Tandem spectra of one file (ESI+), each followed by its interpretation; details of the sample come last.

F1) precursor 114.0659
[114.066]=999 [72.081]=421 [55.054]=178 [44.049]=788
Likely formula C4H7N3O ([M+H]+, ion C4H8N3O+). The spectrum may be mixed. Observed at 480 s. Energy setting: 50.
Peak formulas, by exact mass: 44.049 = C2H6N+ (C2H2N2O lost) | 114.066 = C4H8N3O+ precursor
Structure candidates for C4H7N3O [M+H]+, most likely first: 26% Creatinine, CN1CC(=O)NC1=N | 74% not listed

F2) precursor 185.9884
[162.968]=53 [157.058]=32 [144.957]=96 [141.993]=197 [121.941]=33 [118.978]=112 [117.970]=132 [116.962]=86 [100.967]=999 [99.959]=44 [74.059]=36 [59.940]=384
Reads as inorganic or metal-containing ion. The spectrum may be mixed. Observed at 479 s. Energy setting: 50.

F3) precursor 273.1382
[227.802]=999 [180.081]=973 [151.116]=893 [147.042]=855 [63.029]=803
Tentative composition C19H17N2+. This scan alone may not settle the call. Much of the strong signal is not assigned to this ion. Observed at 476 s. Energy setting: 50.

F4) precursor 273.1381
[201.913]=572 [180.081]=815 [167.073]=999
Tentative composition C19H17N2+. Observed at 484 s. Energy setting: 50.
Peak formulas, by exact mass: 167.073 = C12H9N+• | 180.081 = C13H10N+ (C6H7N lost)
Structure candidates for C19H16N2 [M+H]+, most likely first: 18% N,N'-diphenylbenzenecarboximidamide, c1ccc(N=C(Nc2ccccc2)c2ccccc2)cc1 | 82% not listed

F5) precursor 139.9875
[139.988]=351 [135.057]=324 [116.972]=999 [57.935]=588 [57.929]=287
Reads as inorganic or metal-containing ion. Observed at 481 s. Energy setting: 50.

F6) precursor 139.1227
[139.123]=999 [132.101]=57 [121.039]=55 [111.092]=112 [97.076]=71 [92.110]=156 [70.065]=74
The ion is C8H15N2+. This scan alone may not settle the call. Observed at 483 s. Energy setting: 50.

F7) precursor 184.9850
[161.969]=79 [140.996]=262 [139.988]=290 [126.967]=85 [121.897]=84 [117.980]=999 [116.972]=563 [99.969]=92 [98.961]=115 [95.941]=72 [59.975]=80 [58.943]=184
Reads as inorganic or metal-containing ion. Observed at 481 s. Energy setting: 50.

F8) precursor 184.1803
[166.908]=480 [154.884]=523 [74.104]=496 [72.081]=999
The ion is C10H22N3+. This scan alone may not settle the call. Much of the strong signal is not assigned to this ion. Observed at 482 s. Energy setting: 50.

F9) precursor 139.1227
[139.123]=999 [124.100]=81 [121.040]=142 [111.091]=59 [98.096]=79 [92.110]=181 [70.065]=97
The ion is C8H15N2+. Observed at 479 s. Energy setting: 50.

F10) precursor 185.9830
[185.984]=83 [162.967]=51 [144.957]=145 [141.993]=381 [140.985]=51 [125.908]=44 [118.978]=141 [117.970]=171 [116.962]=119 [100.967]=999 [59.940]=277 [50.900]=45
Reads as inorganic or metal-containing ion. Observed at 477 s. Energy setting: 50.

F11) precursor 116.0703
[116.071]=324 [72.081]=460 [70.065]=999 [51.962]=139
Likely formula C5H9NO2 ([M+H]+, ion C5H10NO2+). Likely class: Carboxylic acids and derivatives. Observed at 479 s. Energy setting: 50.
Peak formulas, by exact mass: 70.065 = C4H8N+ (CH2O2 lost) | 72.081 = C4H10N+ (CO2 lost) | 116.071 = C5H10NO2+ precursor
Structure candidates for C5H9NO2 [M+H]+, most likely first: 26% Proline, O=C(O)C1CCCN1 | 74% not listed

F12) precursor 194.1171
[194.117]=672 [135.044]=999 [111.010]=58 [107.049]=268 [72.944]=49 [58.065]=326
Losses from the precursor: C3H9N to 135.044. Observed at 483 s. Energy setting: 50.

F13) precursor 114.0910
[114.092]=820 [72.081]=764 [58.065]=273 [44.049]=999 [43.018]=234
Tentative composition C6H12NO+. The spectrum may be mixed. Observed at 482 s. Energy setting: 50.
Peak formulas, by exact mass: 43.018 = C2H3O+ (C4H9N lost) | 44.049 = C2H6N+ (C4H6O lost) | 58.065 = C3H8N+ (C3H4O lost) | 72.081 = C4H10N+ (C2H2O lost) | 114.092 = C6H12NO+ precursor

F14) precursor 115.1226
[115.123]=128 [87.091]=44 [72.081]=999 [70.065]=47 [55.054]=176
Likely formula C6H14N2 ([M+H]+, ion C6H15N2+). Observed at 482 s. Energy setting: 50.
Peak formulas, by exact mass: 55.054 = C4H7+ (C2H8N2 lost) | 70.065 = C4H8N+ (C2H7N lost) | 72.081 = C4H10N+ (C2H5N lost) | 87.091 = C4H11N2+ (C2H4 lost) | 115.123 = C6H15N2+ precursor
Structure candidates for C6H14N2 [M+H]+, most likely first: 5% 2,4,5-trimethylimidazolidine, CC1NC(C)C(C)N1 | 4% 2-methyl-1,3-diazepane, CC1NCCCCN1 | 4% N'-ethenylbutane-1,4-diamine, C=CNCCCCN | 3% 2-(aziridin-1-yl)-2-methylpropan-1-amine, CC(C)(CN)N1CC1 | 84% not listed

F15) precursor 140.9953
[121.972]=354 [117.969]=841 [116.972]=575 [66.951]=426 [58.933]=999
Reads as inorganic or metal-containing ion. Observed at 483 s. Energy setting: 50.

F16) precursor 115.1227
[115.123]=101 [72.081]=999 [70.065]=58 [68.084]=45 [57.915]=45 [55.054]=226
Likely formula C6H14N2 ([M+H]+, ion C6H15N2+). Observed at 478 s. Energy setting: 50.
Peak formulas, by exact mass: 55.054 = C4H7+ (C2H8N2 lost) | 70.065 = C4H8N+ (C2H7N lost) | 72.081 = C4H10N+ (C2H5N lost) | 115.123 = C6H15N2+ precursor
Structure candidates for C6H14N2 [M+H]+, most likely first: 5% 2,4,5-trimethylimidazolidine, CC1NC(C)C(C)N1 | 4% 2-methyl-1,3-diazepane, CC1NCCCCN1 | 4% N'-ethenylbutane-1,4-diamine, C=CNCCCCN | 3% 2-(aziridin-1-yl)-2-methylpropan-1-amine, CC(C)(CN)N1CC1 | 84% not listed

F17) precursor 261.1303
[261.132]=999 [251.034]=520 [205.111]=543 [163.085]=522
The ion is C10H22NaO6+. This ion alone may not settle the call. Much of the strong signal is not assigned to this ion. Observed at 478 s. Energy setting: 50.

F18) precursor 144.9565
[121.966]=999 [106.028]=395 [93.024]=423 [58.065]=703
Reads as inorganic or metal-containing ion. This scan alone may not settle the call. Observed at 479 s. Energy setting: 50.

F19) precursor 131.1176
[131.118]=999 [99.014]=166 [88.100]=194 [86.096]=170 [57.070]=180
Likely formula C6H14N2O ([M+H]+, ion C6H15N2O+). The spectrum may be mixed. Observed at 480 s. Energy setting: 50.
Peak formulas, by exact mass: 57.070 = C4H9+ (C2H6N2O lost) | 86.096 = C5H12N+ (CH3NO lost) | 131.118 = C6H15N2O+ precursor

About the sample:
Mass spectrometer: Thermo Orbitrap Exploris 240
Run type: blank
Title: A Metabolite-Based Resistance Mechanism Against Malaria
